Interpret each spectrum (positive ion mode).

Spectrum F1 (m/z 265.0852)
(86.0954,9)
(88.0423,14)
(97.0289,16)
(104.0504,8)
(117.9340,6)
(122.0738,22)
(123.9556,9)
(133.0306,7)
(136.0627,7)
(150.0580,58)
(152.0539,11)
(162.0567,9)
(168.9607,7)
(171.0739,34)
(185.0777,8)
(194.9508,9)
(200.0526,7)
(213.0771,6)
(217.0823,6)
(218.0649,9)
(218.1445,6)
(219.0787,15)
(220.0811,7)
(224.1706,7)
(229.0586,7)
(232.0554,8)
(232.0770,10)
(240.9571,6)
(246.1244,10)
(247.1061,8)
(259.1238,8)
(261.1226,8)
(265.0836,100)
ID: Ion C9H17N2O5S+, likely [M+H]+ of C9H16N2O5S; structure open. Retention 0.5 min.

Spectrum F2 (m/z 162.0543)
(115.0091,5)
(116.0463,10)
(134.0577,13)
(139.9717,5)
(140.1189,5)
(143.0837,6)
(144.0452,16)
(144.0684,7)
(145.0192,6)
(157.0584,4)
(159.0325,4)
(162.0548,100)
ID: The ion is C9H8NO2+. Retention 0.5 min.

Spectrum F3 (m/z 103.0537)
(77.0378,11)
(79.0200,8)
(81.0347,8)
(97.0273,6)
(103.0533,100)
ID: Tentative composition C8H7+. Retention 0.7 min.

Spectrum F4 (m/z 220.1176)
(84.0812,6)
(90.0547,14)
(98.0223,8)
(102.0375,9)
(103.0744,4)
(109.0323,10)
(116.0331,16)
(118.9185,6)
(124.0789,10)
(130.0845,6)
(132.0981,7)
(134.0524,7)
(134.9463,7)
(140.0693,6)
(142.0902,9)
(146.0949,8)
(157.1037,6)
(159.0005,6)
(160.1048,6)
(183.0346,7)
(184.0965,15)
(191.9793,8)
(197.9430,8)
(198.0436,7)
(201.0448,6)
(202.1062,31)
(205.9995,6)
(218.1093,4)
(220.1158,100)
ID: Mass differences fit H2O to 202.1062, 2 H2O to 184.0965. Candidate ion formulas, none certain: C9H18NO5+ (score 0.83, explains 32%). If right, neutral C9H17NO5, [M+H]+. Under C9H18NO5+: main product ions: 202.1062 C9H16NO4+, 184.0965 C9H14NO3+, 140.0693 C7H10NO2+, 116.0331 C4H6NO3+, 103.0744 C5H11O2+, 90.0547 C3H8NO2+, 84.0812 C5H10N+. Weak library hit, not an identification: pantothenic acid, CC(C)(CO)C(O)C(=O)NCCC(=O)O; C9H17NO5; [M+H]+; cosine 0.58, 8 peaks. Retention 0.8 min.

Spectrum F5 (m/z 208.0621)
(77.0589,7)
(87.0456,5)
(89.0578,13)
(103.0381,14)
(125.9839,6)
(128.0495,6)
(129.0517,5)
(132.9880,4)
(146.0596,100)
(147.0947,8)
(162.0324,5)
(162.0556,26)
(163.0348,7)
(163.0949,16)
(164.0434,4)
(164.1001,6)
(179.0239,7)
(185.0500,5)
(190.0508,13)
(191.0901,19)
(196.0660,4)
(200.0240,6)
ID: Mass differences fit H2O to 190.0508, CH2O2 to 162.0556. Low-mass fragments fit 128.0495 C9H6N+, 103.0381 C4H7O3+, 77.0589 C3H9O2+. Formula: undetermined. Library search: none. Retention 1.0 min.

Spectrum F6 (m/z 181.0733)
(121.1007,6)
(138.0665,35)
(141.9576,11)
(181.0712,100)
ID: Tentative composition C7H9N4O2+. This scan alone may not settle the call. Estimated probability 0.69. Retention 1.0 min.
Ranked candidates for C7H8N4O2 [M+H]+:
42% Theobromine, Cn1cnc2c1c(=O)[nH]c(=O)n2C
58% not listed
Peaks:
m/z 138.0665 C6H8N3O+ loss of HNCO
m/z 181.0712 C7H9N4O2+ (precursor)

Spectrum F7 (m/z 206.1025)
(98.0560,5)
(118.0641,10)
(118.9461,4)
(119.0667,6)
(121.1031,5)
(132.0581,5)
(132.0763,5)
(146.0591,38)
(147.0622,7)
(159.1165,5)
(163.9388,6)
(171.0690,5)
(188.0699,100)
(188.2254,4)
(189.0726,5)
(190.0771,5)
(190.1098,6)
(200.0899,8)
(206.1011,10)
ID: Tentative composition C8H16NO5+. The call may need more than this one scan. Some main peaks are unassigned, so the spectrum may be mixed. Retention 1.4 min.

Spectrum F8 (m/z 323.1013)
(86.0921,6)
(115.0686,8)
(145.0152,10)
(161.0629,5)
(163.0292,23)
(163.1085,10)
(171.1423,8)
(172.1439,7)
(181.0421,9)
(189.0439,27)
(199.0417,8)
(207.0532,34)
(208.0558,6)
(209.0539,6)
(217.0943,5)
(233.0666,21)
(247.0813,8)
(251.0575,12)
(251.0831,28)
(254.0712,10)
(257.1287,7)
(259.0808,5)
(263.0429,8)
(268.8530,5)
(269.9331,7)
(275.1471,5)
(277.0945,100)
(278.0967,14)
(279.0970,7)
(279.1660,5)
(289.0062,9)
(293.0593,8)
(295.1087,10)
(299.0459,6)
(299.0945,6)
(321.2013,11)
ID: Tentative composition C18H15N2O4+. This scan alone may not settle the call. Retention 1.8 min.

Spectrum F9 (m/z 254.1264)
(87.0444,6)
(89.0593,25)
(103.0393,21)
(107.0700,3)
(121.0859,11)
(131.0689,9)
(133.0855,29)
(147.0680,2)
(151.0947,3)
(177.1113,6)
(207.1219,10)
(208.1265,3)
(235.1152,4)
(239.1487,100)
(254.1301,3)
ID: Low-mass fragments fit 121.0859 C5H13O3+, 103.0393 C4H7O3+, 89.0593 C4H9O2+, 87.0444 C4H7O2+. Possible markers: 89.0593 (polyethylene glycol unit). Formula: undetermined. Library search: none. Retention 1.8 min.

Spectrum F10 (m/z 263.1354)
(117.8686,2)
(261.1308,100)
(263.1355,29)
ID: Tentative composition C12H20N2NaO3+. This ion alone may not settle the call. Retention 1.8 min.

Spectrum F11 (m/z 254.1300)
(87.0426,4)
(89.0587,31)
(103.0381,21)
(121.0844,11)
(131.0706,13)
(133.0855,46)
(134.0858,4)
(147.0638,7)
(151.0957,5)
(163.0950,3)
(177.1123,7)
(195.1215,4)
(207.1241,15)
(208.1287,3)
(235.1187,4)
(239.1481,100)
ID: Formula: undetermined. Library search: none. Retention 1.8 min.

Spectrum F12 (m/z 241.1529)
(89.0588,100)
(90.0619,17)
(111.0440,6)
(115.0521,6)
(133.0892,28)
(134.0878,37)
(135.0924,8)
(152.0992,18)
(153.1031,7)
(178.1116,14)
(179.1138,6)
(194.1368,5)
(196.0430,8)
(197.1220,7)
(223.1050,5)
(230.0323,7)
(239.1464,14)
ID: Tentative composition C12H21N2O3+. This scan alone may not settle the call. Estimated probability 0.70. Retention 1.8 min.
Peaks:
m/z 111.0440 C6H7O2+

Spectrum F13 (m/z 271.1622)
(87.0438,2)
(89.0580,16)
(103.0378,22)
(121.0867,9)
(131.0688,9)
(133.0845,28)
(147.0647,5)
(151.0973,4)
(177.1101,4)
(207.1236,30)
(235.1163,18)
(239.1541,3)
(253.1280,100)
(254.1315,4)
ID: Low-mass fragments fit 121.0867 C5H13O3+, 103.0378 C4H7O3+. Formula: undetermined. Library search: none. Retention 1.8 min.

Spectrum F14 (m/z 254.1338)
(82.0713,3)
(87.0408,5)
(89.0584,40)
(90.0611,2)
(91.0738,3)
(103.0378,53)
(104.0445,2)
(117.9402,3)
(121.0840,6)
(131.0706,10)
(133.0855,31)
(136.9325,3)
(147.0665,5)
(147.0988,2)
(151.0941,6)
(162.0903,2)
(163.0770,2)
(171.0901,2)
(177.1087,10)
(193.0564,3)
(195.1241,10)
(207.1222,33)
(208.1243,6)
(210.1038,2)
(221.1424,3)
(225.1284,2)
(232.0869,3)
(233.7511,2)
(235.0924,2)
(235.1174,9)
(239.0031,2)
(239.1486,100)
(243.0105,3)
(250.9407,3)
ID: Likely magnesium adduct ion: MgC8H21N3O3Na+. Estimated probability 0.52. Retention 1.8 min.

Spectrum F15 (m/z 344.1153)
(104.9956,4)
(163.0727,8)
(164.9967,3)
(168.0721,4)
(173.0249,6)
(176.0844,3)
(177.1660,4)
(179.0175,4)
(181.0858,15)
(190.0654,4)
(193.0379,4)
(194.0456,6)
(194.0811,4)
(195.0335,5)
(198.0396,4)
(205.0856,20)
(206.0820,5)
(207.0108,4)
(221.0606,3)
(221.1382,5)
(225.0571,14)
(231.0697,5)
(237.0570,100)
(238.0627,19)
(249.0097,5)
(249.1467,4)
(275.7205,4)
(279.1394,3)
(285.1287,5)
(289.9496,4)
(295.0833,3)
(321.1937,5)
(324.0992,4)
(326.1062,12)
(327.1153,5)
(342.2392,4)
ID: Candidate ion formulas, none certain: C15H22NO6S+ (score 0.33, explains 71%). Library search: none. Retention 1.9 min.

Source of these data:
Organism or sample type: Homo sapiens
Mass spectrometer: maXis
Preparation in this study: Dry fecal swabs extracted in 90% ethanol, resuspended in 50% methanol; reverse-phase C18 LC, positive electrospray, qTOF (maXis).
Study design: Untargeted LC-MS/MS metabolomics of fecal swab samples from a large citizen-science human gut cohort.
Clinical group: healthy
Material: feces
Extract: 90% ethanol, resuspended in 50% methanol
Data set: AmericanGut3K dataset
Tags: Fecal
